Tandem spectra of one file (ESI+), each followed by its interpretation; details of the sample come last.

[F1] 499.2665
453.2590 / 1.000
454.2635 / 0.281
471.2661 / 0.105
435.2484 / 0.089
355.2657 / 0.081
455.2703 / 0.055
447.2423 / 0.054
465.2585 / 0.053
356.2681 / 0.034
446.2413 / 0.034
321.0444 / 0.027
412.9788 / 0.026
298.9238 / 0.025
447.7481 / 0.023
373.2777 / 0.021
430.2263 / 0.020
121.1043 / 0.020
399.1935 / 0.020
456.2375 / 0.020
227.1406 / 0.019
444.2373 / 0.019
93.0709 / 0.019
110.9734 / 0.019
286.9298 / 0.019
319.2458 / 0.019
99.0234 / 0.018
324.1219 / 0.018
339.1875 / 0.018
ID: Best ion formula, uncertain: C27H40NaO7+. A better scan would help confirm this. (p = 0.78). Elutes at 296 s.
Peaks:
m/z 435.2484 C26H36NaO4+ (CH2O2 + H2O lost)
m/z 453.2590 C26H38NaO5+ (CH2O2 lost)

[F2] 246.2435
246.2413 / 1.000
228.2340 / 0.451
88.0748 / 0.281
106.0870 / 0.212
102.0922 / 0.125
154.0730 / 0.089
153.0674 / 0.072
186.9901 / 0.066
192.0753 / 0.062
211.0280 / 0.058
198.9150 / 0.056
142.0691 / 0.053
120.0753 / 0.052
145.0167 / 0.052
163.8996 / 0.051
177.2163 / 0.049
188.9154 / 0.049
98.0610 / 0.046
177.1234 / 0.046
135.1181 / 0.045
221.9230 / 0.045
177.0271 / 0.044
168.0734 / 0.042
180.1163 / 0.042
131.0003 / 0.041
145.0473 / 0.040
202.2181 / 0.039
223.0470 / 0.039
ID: Best ion formula, uncertain: C14H32NO2+. Elutes at 218 s.

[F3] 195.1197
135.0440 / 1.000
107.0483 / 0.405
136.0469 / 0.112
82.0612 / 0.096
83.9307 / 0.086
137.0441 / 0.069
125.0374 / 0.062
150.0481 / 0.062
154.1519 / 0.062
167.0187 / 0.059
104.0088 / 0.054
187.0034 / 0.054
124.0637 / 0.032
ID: Best ion formula, uncertain: C11H16NO2+. What was isolated is the M+1 isotope of that ion. (p = 0.87). Elutes at 282 s.

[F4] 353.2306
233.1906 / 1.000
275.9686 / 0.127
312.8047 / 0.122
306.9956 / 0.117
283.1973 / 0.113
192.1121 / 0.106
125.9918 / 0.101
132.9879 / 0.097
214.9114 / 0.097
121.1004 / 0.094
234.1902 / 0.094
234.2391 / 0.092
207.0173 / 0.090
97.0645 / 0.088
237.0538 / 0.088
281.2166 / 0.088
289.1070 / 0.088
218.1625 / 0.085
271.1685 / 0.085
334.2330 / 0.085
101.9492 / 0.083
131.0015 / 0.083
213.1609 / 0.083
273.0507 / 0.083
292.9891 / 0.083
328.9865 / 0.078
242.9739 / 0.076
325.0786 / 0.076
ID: Best ion formula, uncertain: C20H33O5+. A better scan would help confirm this. (p = 0.72). Elutes at 245 s.
Peaks:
m/z 97.0645 C6H9O+
m/z 121.1004 C9H13+
m/z 233.1906 C16H25O+
m/z 271.1685 C18H23O2+ (C2H10O3 lost)

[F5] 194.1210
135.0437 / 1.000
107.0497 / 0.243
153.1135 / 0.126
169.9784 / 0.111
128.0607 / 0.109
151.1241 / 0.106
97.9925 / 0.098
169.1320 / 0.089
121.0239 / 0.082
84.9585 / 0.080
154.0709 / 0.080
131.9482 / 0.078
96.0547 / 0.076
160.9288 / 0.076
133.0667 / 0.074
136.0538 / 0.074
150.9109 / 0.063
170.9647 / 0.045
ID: Unknown. Elutes at 264 s.

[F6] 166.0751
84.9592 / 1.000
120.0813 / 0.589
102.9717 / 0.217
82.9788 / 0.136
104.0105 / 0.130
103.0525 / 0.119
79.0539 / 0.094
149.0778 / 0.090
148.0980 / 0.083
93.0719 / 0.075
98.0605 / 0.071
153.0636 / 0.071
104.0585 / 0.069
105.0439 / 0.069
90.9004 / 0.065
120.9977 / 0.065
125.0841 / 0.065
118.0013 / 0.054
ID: Fragments with one fitting formula: 120.0813 C8H10N+, 98.0605 C5H8NO+. Often a marker: 120.0813 (phenylalanine immonium); isomers are possible. Elutes at 247 s.

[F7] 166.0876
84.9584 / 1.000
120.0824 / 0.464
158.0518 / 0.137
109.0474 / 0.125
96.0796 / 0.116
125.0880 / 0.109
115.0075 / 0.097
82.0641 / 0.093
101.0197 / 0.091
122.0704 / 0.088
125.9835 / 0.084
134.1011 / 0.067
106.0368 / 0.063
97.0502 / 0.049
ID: Losses from the precursor: CH2O2 to 120.0824. Elutes at 274 s.

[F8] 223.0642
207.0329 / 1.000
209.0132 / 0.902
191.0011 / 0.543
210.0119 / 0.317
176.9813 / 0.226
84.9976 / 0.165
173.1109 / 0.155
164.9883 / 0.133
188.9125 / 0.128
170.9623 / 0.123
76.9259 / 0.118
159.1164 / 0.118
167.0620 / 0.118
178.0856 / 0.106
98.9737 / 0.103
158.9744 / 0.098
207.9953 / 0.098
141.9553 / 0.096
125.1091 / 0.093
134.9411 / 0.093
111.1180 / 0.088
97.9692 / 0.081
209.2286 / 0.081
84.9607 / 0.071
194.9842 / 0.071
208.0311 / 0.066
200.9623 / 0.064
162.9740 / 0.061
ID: Best ion formula, uncertain: C9H19S3+. A better scan would help confirm this. Some main peaks are unassigned, so the spectrum may be mixed. Elutes at 270 s.

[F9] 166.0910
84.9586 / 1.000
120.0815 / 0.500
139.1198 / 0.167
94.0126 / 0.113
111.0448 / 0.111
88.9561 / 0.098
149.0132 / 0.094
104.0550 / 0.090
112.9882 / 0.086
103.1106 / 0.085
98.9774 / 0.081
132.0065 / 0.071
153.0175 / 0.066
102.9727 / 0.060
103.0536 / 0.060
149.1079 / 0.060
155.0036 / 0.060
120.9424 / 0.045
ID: Not annotated. Elutes at 253 s.

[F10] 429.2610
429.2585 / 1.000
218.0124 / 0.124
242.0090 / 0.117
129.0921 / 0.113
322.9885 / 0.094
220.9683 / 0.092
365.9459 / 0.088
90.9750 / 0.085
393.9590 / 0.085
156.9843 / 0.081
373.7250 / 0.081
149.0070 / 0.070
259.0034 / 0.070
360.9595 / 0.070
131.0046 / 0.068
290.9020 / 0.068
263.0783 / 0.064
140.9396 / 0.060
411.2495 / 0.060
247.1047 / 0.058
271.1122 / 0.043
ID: Best ion formula, uncertain: C24H38NaO5+. Another ion of the same compound would help confirm this. Elutes at 281 s.

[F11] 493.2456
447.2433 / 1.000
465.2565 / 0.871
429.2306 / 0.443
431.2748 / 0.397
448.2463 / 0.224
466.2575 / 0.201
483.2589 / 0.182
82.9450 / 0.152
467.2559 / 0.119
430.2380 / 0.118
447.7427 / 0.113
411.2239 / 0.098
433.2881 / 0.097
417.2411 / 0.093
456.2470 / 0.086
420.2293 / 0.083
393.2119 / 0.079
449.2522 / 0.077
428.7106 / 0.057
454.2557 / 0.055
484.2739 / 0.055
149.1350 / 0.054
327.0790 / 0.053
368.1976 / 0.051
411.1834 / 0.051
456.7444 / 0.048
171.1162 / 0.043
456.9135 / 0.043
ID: Best ion formula, uncertain: C27H33N4O5+. A better scan would help confirm this. Elutes at 296 s.

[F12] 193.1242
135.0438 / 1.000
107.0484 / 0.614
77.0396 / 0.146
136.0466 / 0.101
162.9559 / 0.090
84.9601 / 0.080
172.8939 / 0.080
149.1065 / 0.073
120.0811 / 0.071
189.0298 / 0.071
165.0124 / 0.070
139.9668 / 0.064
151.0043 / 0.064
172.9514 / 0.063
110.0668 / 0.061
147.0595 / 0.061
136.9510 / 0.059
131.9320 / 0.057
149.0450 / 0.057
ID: Unknown. Elutes at 263 s.

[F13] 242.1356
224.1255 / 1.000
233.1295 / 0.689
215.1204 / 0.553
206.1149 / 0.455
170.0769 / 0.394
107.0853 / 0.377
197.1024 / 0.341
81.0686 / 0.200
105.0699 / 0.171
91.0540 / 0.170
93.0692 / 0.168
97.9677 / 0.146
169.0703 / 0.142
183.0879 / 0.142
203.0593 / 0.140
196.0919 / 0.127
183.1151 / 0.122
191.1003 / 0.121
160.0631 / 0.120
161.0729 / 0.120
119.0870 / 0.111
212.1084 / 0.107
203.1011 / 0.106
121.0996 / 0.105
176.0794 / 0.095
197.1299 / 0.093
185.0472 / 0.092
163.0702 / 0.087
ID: Losses from the precursor: H2O to 224.1255, 2 H2O to 206.1149. Elutes at 294 s.

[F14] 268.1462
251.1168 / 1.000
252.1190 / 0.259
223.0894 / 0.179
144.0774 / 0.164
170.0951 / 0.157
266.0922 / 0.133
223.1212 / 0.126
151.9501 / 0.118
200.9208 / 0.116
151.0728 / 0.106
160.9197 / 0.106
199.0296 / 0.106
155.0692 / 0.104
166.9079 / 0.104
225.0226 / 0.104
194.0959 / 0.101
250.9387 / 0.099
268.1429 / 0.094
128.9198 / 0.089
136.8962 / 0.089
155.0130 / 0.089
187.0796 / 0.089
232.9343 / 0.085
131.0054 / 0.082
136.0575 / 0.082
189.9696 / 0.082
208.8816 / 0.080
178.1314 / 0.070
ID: Best ion formula, uncertain: C16H18N3O+. A better scan would help confirm this. Some main peaks are unassigned, so the spectrum may be mixed. Elutes at 226 s.

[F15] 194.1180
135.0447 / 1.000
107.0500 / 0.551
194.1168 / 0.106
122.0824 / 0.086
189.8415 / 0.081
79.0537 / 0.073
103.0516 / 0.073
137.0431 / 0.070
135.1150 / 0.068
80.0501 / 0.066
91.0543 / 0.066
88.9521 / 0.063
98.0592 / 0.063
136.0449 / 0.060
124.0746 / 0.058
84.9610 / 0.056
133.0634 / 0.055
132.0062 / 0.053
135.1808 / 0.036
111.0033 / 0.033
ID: Ion formula C11H16NO2+; adduct and structure open. A better scan would help confirm this. (p = 0.98). Elutes at 228 s.
Peaks:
m/z 79.0537 C6H7+
m/z 80.0501 C5H6N+
m/z 91.0543 C7H7+
m/z 98.0592 C5H8NO+ (C6H8O lost)
m/z 107.0500 C7H7O+ (C4H9NO lost)
m/z 135.0447 C8H7O2+ (C3H9N lost)
m/z 194.1168 precursor
Possible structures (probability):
(4-carboxyphenyl)methyl-trimethylazanium, C[N+](C)(C)Cc1ccc(C(=O)O)cc1 as [M]+ 0.13
2-phenyl-2-(trimethylazaniumyl)acetate, C[N+](C)(C)C(C(=O)[O-])c1ccccc1 as [M+H]+ 0.03
C[N+](C)(C)CC(=O)c1ccc(O)cc1 as [M]+ (in silico) 0.03
other 0.81

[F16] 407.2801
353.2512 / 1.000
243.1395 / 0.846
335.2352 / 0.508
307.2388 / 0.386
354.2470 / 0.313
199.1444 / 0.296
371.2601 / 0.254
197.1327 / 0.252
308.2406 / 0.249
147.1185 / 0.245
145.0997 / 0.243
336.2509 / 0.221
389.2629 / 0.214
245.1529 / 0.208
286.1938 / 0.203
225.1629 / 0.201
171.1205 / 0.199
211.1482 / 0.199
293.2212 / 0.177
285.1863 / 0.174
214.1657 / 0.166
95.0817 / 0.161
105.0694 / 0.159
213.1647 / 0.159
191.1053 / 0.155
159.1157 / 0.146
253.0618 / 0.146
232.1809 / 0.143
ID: C24H39O5+; most likely C24H38O5 as [M+H]+. No structure assigned. Some main peaks are unassigned, so the spectrum may be mixed. Elutes at 267 s.

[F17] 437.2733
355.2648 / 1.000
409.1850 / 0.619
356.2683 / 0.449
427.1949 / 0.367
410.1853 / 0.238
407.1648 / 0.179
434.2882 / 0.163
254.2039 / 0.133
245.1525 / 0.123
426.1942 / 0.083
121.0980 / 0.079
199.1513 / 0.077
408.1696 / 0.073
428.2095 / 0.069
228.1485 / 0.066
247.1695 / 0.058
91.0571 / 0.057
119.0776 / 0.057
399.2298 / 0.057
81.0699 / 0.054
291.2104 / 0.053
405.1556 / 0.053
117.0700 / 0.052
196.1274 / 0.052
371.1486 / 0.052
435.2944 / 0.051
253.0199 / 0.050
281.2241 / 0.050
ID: Best ion formula, uncertain: C25H41O4S+. A better scan would help confirm this. Elutes at 293 s.

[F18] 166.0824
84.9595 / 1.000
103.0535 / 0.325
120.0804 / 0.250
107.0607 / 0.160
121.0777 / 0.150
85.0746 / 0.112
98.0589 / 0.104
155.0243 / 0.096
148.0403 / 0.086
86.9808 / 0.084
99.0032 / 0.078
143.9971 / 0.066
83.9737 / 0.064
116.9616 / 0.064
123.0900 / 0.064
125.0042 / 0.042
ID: Unknown. Elutes at 225 s.

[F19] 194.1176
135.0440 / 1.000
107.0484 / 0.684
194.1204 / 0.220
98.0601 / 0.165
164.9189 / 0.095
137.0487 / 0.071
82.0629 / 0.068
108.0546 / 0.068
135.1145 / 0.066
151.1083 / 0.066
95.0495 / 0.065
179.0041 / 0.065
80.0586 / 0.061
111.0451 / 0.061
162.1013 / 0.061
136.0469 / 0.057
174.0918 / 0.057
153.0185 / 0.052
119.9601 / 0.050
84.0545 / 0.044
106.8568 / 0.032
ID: Ion formula C11H16NO2+; adduct and structure open. A better scan would help confirm this. (p = 0.97). Elutes at 297 s.
Peaks:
m/z 95.0495 C6H7O+ (C5H9NO lost)
m/z 98.0601 C5H8NO+ (C6H8O lost)
m/z 107.0484 C7H7O+ (C4H9NO lost)
m/z 135.0440 C8H7O2+ (C3H9N lost)
Possible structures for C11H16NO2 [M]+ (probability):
(4-carboxyphenyl)methyl-trimethylazanium, C[N+](C)(C)Cc1ccc(C(=O)O)cc1 0.30
other 0.70

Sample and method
Organism: Cutibacterium acnes
MS platform: maXis
Study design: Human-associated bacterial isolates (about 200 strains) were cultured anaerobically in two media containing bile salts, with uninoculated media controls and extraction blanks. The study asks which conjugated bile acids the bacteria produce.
Sample metadata: material: bacterial culture; medium: reinforced clostridial medium with bile salts; extract: methanol; time: 72 h anaerobic incubation; method: polar C18 reverse phase, positive ESI, maXis Q-ToF; strain: Propionibacterium acnes HL060PA1
Dataset: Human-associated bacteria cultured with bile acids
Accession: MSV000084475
